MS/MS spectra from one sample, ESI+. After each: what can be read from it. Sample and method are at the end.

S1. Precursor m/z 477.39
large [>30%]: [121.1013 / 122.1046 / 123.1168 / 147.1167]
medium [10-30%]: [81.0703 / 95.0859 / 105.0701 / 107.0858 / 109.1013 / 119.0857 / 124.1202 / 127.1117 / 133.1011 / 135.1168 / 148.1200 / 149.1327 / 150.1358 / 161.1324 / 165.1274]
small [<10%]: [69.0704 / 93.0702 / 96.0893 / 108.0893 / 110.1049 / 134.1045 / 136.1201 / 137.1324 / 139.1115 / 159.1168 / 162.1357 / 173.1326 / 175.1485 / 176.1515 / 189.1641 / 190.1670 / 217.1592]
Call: Fragments with one fitting formula: 137.1324 C10H17+, 119.0857 C9H11+, 109.1013 C8H13+, 107.0858 C8H11+, 105.0701 C8H9+, 95.0859 C7H11+, 93.0702 C7H9+, 81.0703 C6H9+, 69.0704 C5H9+. Observed at 4.3 min.

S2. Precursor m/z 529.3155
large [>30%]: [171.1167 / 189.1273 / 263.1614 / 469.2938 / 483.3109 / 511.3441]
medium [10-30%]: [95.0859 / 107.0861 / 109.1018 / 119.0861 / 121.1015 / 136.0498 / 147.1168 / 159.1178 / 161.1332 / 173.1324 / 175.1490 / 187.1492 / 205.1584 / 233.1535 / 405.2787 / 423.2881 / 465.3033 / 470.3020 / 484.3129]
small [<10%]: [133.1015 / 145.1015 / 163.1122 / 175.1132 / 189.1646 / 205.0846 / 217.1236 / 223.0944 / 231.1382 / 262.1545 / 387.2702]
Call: Fragments with one fitting formula: 171.1167 C13H15+, 163.1122 C11H15O+, 136.0498 C6H6N3O+, 119.0861 C9H11+, 109.1018 C8H13+, 107.0861 C8H11+, 95.0859 C7H11+. Observed at 4.3 min.

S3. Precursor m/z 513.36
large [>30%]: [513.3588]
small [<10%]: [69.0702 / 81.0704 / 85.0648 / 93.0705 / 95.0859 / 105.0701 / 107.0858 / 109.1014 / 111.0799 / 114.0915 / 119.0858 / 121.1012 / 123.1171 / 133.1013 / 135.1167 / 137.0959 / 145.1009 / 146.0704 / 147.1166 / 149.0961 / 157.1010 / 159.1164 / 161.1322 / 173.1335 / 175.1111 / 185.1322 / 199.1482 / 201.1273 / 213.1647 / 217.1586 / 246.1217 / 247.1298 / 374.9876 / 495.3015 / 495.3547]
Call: Fragments with one fitting formula: 157.1010 C12H13+, 119.0858 C9H11+, 114.0915 C6H12NO+, 109.1014 C8H13+, 107.0858 C8H11+, 105.0701 C8H9+, 95.0859 C7H11+, 93.0705 C7H9+, 81.0704 C6H9+, 69.0702 C5H9+. Observed at 4.4 min.

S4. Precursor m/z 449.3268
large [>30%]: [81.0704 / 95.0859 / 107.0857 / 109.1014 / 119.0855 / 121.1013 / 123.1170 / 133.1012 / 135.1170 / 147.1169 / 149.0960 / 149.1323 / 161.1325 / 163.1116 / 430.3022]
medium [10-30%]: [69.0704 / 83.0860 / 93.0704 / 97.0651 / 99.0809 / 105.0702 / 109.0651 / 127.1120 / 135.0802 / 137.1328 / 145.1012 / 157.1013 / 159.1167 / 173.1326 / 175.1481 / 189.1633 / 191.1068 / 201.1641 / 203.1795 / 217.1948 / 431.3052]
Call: Fragments with one fitting formula: 157.1013 C12H13+, 137.1328 C10H17+, 127.1120 C8H15O+, 119.0855 C9H11+, 109.1014 C8H13+, 109.0651 C7H9O+, 107.0857 C8H11+, 105.0702 C8H9+, 99.0809 C6H11O+, 97.0651 C6H9O+, 95.0859 C7H11+, 93.0704 C7H9+, 83.0860 C6H11+, 81.0704 C6H9+, 69.0704 C5H9+. Observed at 4.5 min.

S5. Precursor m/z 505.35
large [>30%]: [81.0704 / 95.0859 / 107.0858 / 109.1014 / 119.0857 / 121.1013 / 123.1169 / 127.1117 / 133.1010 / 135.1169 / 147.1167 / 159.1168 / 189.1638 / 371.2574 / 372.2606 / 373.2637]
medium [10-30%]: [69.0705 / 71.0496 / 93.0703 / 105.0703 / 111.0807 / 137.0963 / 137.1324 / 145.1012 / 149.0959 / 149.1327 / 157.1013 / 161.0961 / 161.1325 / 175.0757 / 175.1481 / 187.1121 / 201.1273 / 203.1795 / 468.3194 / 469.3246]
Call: Fragments with one fitting formula: 157.1013 C12H13+, 137.1324 C10H17+, 137.0963 C9H13O+, 119.0857 C9H11+, 111.0807 C7H11O+, 109.1014 C8H13+, 107.0858 C8H11+, 105.0703 C8H9+, 95.0859 C7H11+, 93.0703 C7H9+, 81.0704 C6H9+, 71.0496 C4H7O+, 69.0705 C5H9+. Observed at 4.7 min.

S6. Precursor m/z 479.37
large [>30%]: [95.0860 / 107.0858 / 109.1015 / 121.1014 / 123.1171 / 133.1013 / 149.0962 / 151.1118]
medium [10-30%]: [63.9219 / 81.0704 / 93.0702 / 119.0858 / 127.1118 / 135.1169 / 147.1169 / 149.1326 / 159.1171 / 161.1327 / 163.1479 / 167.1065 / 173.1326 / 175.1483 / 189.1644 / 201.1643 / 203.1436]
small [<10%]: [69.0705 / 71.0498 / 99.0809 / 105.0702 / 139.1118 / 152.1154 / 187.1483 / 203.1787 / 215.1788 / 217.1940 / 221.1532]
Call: Fragments with one fitting formula: 163.1479 C12H19+, 119.0858 C9H11+, 109.1015 C8H13+, 107.0858 C8H11+, 105.0702 C8H9+, 99.0809 C6H11O+, 95.0860 C7H11+, 93.0702 C7H9+, 81.0704 C6H9+, 71.0498 C4H7O+, 69.0705 C5H9+. Observed at 4.7 min.

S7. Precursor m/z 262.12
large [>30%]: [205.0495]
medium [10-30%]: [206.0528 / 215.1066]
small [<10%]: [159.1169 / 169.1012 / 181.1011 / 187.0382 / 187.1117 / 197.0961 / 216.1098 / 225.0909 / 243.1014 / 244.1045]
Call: Unassigned. Observed at 4.7 min.

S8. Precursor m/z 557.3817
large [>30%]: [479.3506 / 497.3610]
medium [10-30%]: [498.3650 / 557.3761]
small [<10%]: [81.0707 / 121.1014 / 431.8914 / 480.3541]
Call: No annotation. Observed at 4.7 min.

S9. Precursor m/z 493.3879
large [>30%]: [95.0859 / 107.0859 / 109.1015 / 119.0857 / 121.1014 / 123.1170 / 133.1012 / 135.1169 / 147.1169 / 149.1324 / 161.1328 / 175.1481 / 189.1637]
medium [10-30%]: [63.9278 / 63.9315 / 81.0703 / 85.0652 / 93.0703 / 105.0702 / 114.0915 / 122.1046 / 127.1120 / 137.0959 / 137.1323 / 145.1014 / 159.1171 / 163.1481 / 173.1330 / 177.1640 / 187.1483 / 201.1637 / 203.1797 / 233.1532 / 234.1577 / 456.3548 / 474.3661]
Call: Fragments with one fitting formula: 163.1481 C12H19+, 137.1323 C10H17+, 127.1120 C8H15O+, 119.0857 C9H11+, 114.0915 C6H12NO+, 109.1015 C8H13+, 107.0859 C8H11+, 105.0702 C8H9+, 95.0859 C7H11+, 93.0703 C7H9+, 85.0652 C5H9O+, 81.0703 C6H9+. Observed at 4.7 min.

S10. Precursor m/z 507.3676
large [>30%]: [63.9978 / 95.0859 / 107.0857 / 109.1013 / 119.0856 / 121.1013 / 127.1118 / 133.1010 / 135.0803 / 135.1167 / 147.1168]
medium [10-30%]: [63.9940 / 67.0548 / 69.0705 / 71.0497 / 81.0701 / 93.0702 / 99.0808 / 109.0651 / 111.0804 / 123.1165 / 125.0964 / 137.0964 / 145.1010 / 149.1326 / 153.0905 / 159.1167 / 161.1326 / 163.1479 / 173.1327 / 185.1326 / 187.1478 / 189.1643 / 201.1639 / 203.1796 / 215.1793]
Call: Fragments with one fitting formula: 163.1479 C12H19+, 137.0964 C9H13O+, 125.0964 C8H13O+, 119.0856 C9H11+, 109.1013 C8H13+, 109.0651 C7H9O+, 107.0857 C8H11+, 99.0808 C6H11O+, 95.0859 C7H11+, 93.0702 C7H9+, 81.0701 C6H9+, 71.0497 C4H7O+, 69.0705 C5H9+, 67.0548 C5H7+. Observed at 4.8 min.

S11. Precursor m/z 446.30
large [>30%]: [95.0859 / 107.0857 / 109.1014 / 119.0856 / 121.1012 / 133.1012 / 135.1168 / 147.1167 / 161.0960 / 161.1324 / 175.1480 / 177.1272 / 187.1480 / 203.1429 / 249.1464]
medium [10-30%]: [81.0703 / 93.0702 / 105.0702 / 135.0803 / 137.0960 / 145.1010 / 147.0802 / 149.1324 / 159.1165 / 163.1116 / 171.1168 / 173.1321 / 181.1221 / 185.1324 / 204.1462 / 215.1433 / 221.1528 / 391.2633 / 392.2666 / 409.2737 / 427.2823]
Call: Fragments with one fitting formula: 171.1168 C13H15+, 119.0856 C9H11+, 109.1014 C8H13+, 107.0857 C8H11+, 105.0702 C8H9+, 95.0859 C7H11+, 93.0702 C7H9+, 81.0703 C6H9+. Observed at 4.8 min.

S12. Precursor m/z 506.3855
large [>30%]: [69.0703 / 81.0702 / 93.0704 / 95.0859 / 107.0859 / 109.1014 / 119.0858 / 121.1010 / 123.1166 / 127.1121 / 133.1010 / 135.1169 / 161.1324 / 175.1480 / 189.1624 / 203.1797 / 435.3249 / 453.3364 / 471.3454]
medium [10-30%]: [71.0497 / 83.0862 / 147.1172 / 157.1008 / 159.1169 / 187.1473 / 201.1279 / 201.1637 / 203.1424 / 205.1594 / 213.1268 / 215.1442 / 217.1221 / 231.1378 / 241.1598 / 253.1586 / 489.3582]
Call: Fragments with one fitting formula: 157.1008 C12H13+, 127.1121 C8H15O+, 119.0858 C9H11+, 109.1014 C8H13+, 107.0859 C8H11+, 95.0859 C7H11+, 93.0704 C7H9+, 83.0862 C6H11+, 81.0702 C6H9+, 71.0497 C4H7O+, 69.0703 C5H9+. Observed at 4.9 min.

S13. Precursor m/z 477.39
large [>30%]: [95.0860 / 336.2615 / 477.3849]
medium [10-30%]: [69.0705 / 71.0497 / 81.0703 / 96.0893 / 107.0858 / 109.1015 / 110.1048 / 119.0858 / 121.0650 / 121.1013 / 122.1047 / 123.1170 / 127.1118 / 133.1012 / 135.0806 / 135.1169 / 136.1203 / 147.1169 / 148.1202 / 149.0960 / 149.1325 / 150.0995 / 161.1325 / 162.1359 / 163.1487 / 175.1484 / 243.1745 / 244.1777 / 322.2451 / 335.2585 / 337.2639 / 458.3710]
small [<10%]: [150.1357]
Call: Fragments with one fitting formula: 163.1487 C12H19+, 135.0806 C9H11O+, 127.1118 C8H15O+, 121.0650 C8H9O+, 119.0858 C9H11+, 109.1015 C8H13+, 107.0858 C8H11+, 95.0860 C7H11+, 81.0703 C6H9+, 71.0497 C4H7O+, 69.0705 C5H9+. Observed at 5.0 min.

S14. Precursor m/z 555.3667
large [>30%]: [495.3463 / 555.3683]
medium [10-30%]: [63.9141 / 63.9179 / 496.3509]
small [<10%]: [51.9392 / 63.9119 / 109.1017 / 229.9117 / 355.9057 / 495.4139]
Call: Unknown. Observed at 5.0 min.

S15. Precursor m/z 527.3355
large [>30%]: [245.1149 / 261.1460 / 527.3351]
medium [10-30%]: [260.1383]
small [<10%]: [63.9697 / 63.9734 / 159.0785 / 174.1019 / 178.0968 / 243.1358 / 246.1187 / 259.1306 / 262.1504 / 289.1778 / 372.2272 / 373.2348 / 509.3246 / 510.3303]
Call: Fragments with one fitting formula: 174.1019 C10H12N3+. Observed at 5.0 min.

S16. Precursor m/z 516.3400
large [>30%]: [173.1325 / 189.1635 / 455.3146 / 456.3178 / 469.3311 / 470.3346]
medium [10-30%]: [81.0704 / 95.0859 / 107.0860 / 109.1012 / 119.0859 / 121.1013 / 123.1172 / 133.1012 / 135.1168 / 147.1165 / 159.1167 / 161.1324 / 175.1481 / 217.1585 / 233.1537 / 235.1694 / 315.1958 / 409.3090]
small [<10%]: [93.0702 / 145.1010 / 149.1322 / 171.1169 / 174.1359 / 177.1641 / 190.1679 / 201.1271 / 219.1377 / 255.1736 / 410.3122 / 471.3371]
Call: Ion C31H47O6+, likely [M+H]+ of C31H46O6; structure open. The selected precursor is its M+1 isotope peak. Confidence 0.83. Observed at 5.0 min.

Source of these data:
Source: Euphorbiaceae
Acquired on: Q-Exactive Plus
Preparation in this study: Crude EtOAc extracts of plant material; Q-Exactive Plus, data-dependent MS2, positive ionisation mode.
Material: plant crude extract
Extract: ethyl acetate
Setting: New Caledonia
Method: Q-Exactive Plus, ddMS2, positive mode
Dataset: New Caledonian Euphorbiaceae part1
